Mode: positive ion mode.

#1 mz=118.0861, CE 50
58.0652 100 C3H8N+ (loss of C2H4O2)
67.4393 18
Call: Composition C5H12NO2+; not identified further. This scan alone may not settle the call. (p = 0.98) The spectrum may be mixed. It comes off at 2.3 min.

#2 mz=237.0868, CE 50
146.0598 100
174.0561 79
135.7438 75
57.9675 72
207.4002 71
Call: Ion formula probably C11H13N2O4+. Some main peaks are unassigned, so the spectrum may be mixed. It comes off at 5.4 min.

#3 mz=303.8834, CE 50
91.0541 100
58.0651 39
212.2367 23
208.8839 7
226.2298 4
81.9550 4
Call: Small ions: 91.0541 C7H7+, 58.0651 C3H8N+. Possible markers: 91.0541 (benzyl or tropylium). No formula scored well. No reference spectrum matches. The spectrum may be mixed. It comes off at 12.8 min.

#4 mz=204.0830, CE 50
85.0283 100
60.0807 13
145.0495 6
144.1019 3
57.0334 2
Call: Small ions: 60.0807 C3H10N+. No formula scored well. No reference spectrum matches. The spectrum may be mixed. It comes off at 5.3 min.

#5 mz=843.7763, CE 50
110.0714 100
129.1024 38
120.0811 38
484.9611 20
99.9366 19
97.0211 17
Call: Small ions: 129.1024 C6H13N2O+, 120.0811 C8H10N+, 110.0714 C5H8N3+. Possible markers: 120.0811 (phenylalanine immonium), 110.0714 (histidine immonium). No formula scored well. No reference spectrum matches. The spectrum may be mixed. It comes off at 12.5 min.

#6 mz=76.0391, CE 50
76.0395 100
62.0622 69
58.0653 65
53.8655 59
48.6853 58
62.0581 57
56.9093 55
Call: Ion formula probably C2H6NO2+. Some main peaks are unassigned, so the spectrum may be mixed. It comes off at 13.0 min.

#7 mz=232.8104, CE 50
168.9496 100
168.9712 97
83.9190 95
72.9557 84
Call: Likely inorganic or metal-containing ion. (p = 0.65) The spectrum may be mixed. It comes off at 7.9 min.

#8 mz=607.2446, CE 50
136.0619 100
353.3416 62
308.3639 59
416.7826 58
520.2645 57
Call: Ion formula probably C36H35N2O7+. This scan alone may not settle the call. Some main peaks are unassigned, so the spectrum may be mixed. It comes off at 9.8 min.

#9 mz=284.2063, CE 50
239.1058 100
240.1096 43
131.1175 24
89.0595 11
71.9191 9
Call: Small ions: 131.1175 C6H15N2O+. No formula scored well. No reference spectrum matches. The spectrum may be mixed. It comes off at 9.9 min.

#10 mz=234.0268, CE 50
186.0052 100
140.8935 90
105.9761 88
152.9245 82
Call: Likely inorganic or metal-containing ion. (p = 0.65). It comes off at 5.1 min.

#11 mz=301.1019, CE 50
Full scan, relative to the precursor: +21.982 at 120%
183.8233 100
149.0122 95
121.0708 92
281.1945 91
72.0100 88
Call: Composition C8H18KN6O4+; not identified further. This ion alone may not settle the call. Some main peaks are unassigned, so the spectrum may be mixed. It comes off at 9.0 min.

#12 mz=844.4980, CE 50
110.0715 100 C5H8N3+
469.2841 31 C31H37N2O2+
108.0231 26
295.0283 26
212.9895 24
346.6765 24
98.9948 23 C3HNO3+•
306.9235 21
Call: Ion formula probably C46H66N7O8+. This scan alone may not settle the call. (p = 0.63). It comes off at 12.6 min.

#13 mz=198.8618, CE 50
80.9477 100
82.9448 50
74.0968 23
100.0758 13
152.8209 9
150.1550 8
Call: No formula scored well. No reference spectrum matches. It comes off at 8.4 min.

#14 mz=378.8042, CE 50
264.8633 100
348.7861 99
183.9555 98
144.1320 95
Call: Likely inorganic or metal-containing ion. (p = 0.65). It comes off at 7.6 min.

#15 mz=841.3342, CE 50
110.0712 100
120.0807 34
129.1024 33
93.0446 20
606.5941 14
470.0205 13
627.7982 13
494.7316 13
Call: Small ions: 129.1024 C6H13N2O+, 120.0807 C8H10N+, 110.0712 C5H8N3+, 93.0446 C5H5N2+. Possible markers: 120.0807 (phenylalanine immonium), 110.0712 (histidine immonium). No formula scored well. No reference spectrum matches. The spectrum may be mixed. It comes off at 11.4 min.

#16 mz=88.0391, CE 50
70.0649 100
43.0178 62 C2H3O+ (loss of CH3NO)
42.0338 39 C2H4N+ (loss of CH2O2)
88.0395 29 C3H6NO2+ precursor
Call: Likely formula C3H5NO2 ([M+H]+, ion C3H6NO2+). (p = 0.92) The spectrum may be mixed. It comes off at 10.3 min.

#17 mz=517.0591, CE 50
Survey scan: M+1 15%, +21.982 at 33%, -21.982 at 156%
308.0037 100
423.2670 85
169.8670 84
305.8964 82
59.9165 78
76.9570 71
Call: Likely inorganic or metal-containing ion. (p = 0.65). It comes off at 11.0 min.

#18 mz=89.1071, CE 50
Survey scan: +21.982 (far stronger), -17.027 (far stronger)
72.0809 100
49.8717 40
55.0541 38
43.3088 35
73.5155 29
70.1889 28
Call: Likely formula C4H12N2 ([M+H]+, ion C4H13N2+). Some main peaks are unassigned, so the spectrum may be mixed. It comes off at 6.9 min.

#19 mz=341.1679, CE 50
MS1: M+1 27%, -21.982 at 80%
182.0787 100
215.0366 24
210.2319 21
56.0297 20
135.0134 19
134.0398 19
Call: Composition C14H26N2NaO6+; not identified further. This ion alone may not settle the call. It comes off at 7.0 min.

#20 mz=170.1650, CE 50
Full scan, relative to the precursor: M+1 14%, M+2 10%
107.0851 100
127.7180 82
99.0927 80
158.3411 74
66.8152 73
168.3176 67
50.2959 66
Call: Composition C9H20N3+; not identified further. This scan alone may not settle the call. Some main peaks are unassigned, so the spectrum may be mixed. It comes off at 11.3 min.

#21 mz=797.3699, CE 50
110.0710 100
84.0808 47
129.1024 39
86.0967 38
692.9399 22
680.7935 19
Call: Small ions: 129.1024 C6H13N2O+, 110.0710 C5H8N3+, 86.0967 C5H12N+, 84.0808 C5H10N+. Possible markers: 110.0710 (histidine immonium), 86.0967 (leucine or isoleucine immonium), 84.0808 (lysine or pipecolate immonium). No formula scored well. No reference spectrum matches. It comes off at 11.6 min.

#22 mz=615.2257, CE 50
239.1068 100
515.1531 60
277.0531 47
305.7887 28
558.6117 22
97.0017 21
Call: Formula candidates: C26H40NaO15+ 0.09. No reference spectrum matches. It comes off at 9.7 min.

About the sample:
MS platform: Thermo Orbitrap Exploris 240
Run type: pooled QC
Sample: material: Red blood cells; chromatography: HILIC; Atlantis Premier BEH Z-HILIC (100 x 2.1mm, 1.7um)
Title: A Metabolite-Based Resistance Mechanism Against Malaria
